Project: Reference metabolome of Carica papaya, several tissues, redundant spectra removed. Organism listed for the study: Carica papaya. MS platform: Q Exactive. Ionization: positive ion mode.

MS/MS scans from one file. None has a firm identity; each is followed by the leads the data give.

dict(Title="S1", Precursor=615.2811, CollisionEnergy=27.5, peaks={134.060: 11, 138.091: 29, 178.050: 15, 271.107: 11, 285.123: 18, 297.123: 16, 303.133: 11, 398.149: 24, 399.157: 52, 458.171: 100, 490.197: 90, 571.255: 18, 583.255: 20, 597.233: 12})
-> Neutral losses: CH4O to 583.255. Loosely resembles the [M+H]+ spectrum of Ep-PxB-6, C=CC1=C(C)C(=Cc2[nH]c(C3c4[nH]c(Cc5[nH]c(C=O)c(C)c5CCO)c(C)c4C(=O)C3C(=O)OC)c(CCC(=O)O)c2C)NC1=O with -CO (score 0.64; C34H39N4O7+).

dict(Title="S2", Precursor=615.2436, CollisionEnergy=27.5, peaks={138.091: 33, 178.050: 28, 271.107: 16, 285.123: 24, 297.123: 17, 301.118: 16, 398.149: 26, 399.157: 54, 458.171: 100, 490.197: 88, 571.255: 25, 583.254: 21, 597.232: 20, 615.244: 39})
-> Neutral losses: H2O to 597.232, CO2 to 571.255. Candidate ion formulas, none certain: C33H35N4O8+ (100% of fragment height).

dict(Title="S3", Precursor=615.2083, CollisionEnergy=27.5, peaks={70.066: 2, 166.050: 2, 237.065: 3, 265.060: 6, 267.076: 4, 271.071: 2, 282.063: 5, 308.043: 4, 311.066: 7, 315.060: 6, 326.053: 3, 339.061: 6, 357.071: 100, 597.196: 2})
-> Candidate ion formulas, none certain: C32H31N4O9+ (100% of fragment height).

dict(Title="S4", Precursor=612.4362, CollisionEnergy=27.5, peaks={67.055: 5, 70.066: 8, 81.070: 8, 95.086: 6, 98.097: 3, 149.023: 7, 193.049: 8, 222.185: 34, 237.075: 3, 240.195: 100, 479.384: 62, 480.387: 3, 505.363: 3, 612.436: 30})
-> By mass alone: 95.086 C7H11+, 81.070 C6H9+, 70.066 C4H8N+. Candidate ion formulas, none certain: C36H58N3O5+ (92% of fragment height).

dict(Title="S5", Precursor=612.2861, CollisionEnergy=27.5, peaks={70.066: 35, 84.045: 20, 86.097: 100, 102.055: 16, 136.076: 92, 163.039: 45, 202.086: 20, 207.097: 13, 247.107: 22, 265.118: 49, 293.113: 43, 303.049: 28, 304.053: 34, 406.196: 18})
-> By mass alone: 102.055 C4H8NO2+, 86.097 C5H12N+, 84.045 C4H6NO+, 70.066 C4H8N+.

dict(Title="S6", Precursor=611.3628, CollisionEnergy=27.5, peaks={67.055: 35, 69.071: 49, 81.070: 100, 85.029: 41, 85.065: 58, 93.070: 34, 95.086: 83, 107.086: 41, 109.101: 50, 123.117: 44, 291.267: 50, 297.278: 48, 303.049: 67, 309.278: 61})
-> By mass alone: 123.117 C9H15+, 109.101 C8H13+, 107.086 C8H11+, 95.086 C7H11+, 93.070 C7H9+, 85.065 C5H9O+, 85.029 C4H5O2+, 81.070 C6H9+, 69.071 C5H9+, 67.055 C5H7+.

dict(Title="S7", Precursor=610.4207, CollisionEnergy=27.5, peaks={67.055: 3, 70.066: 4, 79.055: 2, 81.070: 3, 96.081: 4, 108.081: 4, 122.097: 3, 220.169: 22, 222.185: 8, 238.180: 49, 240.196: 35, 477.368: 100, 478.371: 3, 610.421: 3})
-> Candidate ion formulas, none certain: C36H56N3O5+ (94% of fragment height).

dict(Title="S8", Precursor=610.2852, CollisionEnergy=27.5, peaks={70.066: (97, "C4H8N+"), 102.055: (8, "C4H8NO2+"), 120.081: (100, "C8H10N+"), 186.091: (5, "C12H12NO+"), 187.108: (94, "C8H15N2O3+"), 222.185: (4, "C14H24NO+"), 249.123: (14, "C13H17N2O3+"), 256.190: (5, "C14H26NO3+"), 277.118: (22, "C14H17N2O4+"), 287.055: (13, "C15H11O6+"), 288.057: 5, 303.049: 11, 334.175: (24, "C17H24N3O4+"), 424.186: (7, "C23H26N3O5+")})
-> Tentative composition C31H40N5O8+. (p = 0.58).
Structure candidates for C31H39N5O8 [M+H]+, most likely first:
  CC(NC(=O)C1CCCN1C(=O)C(CCC(=O)O)NC(=O)C(N)Cc1ccccc1)C(=O)NC(Cc1ccccc1)C(=O)O (in silico) 0.11
  not listed 0.89
